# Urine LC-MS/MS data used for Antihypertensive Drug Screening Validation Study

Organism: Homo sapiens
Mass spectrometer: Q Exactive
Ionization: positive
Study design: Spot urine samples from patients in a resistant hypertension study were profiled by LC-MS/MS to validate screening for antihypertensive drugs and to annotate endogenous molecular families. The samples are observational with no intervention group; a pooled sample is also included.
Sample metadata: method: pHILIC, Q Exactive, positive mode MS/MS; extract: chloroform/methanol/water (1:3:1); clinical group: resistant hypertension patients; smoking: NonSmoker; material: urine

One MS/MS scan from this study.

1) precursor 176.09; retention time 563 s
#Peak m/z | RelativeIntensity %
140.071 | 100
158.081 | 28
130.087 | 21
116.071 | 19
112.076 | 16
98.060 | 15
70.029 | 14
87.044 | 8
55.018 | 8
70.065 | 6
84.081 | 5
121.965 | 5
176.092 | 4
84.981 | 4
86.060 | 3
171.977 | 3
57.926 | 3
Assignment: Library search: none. No formula scored well. Small ions: 112.076 C6H10NO+, 98.060 C5H8NO+, 87.044 C4H7O2+, 70.065 C4H8N+, 70.029 C3H4NO+, 55.018 C3H3O+.
